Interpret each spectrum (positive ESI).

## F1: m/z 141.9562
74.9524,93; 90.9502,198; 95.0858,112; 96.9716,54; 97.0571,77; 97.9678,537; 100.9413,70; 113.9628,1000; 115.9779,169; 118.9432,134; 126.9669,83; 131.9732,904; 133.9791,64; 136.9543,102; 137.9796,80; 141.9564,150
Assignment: Likely inorganic or metal-containing ion. (p = 0.80). Retention 12.2 min.

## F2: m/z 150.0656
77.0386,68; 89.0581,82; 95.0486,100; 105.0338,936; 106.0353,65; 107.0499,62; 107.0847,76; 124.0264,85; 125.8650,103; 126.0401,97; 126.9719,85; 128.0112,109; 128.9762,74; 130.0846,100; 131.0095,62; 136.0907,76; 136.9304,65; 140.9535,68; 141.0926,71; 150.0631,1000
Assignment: Composition C7H8N3O+; not identified further. A better scan would help confirm this. Retention 11.7 min.

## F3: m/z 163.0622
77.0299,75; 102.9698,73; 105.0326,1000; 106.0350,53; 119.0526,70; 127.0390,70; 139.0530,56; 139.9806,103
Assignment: Ranked ion formulas (unconfirmed): C7H7N4O+ (score 0.25, explains 35%). Retention 11.8 min.

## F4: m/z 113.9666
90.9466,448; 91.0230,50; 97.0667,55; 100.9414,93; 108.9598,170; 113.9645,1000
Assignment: Likely inorganic or metal-containing ion. A better scan would help confirm this. (p = 0.71). Retention 12.4 min.

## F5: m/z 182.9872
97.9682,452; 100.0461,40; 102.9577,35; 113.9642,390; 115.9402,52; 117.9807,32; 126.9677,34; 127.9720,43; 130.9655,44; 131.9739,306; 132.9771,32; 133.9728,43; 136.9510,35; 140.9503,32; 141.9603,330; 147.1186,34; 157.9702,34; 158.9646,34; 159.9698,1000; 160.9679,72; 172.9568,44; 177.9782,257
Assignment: Likely inorganic or metal-containing ion. (p = 0.80). Retention 11.8 min.

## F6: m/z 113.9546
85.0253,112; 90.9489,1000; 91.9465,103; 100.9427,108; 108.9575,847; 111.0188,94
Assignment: Likely inorganic or metal-containing ion. (p = 0.80). Retention 12.2 min.

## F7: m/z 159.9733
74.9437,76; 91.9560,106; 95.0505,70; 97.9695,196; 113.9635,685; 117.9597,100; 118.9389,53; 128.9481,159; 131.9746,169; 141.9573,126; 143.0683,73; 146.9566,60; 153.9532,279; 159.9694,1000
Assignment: Likely inorganic or metal-containing ion. (p = 0.80). Retention 11.8 min.

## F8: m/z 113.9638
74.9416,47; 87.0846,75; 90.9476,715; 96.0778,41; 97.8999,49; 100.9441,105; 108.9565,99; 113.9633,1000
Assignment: Likely inorganic or metal-containing ion. (p = 0.80). Retention 12.3 min.

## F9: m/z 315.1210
105.0335,107 C7H5O+; 149.0598,1000 C9H9O2+; 150.0642,111
Assignment: [M+H]+ of C18H18O5; probably Diethylene glycol dibenzoate, O=C(OCCOCCOC(=O)c1ccccc1)c1ccccc1 or a near isomer. (p = 0.89). Retention 12.3 min.
Possible structures for C18H18O5 [M+H]+ (probability): Diethylene glycol dibenzoate, O=C(OCCOCCOC(=O)c1ccccc1)c1ccccc1: 0.42 | something else: 0.58

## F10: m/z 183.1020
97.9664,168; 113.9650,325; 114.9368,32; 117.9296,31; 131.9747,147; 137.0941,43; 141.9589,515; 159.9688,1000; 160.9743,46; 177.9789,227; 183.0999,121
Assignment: Likely inorganic or metal-containing ion. (p = 0.80). Retention 11.7 min.

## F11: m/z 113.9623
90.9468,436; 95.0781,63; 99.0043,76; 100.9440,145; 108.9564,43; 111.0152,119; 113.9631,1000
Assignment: Likely inorganic or metal-containing ion. (p = 0.80). Retention 12.0 min.

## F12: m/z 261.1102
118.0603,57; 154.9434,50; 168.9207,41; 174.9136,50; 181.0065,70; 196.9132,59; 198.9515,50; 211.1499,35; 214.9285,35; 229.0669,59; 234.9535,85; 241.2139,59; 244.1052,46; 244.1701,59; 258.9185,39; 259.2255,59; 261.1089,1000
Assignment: Ion formula probably C13H18NaO4+. This ion alone may not settle the call. Retention 12.1 min.

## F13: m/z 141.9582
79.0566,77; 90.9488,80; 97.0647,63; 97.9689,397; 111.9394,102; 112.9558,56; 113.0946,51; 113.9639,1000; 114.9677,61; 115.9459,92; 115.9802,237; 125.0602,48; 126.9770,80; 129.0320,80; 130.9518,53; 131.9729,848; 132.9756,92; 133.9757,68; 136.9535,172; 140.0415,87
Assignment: Likely inorganic or metal-containing ion. (p = 0.80). Retention 12.0 min.

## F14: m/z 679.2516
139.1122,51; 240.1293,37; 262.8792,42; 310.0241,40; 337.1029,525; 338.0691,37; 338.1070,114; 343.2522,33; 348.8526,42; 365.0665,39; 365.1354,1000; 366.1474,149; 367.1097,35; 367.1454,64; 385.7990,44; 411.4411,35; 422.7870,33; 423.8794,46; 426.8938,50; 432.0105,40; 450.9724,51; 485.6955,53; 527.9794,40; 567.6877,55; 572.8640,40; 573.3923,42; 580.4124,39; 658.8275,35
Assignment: Ranked ion formulas (unconfirmed): C38H40NaO10+ (score 0.23, explains 60%). Fragments with one fitting formula: 139.1122 C9H15O+. Retention 11.8 min.

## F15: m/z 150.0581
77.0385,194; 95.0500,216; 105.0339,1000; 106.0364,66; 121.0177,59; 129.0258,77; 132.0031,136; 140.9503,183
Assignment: Ion formula probably C5H12NO2S+. The call may need more than this one scan. Retention 12.2 min.

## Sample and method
Species: Homo sapiens
Instrument: maXis
Sample: material: feces
Project: Danone fermentation study
Tags: fecal, fermentation, fermented foods
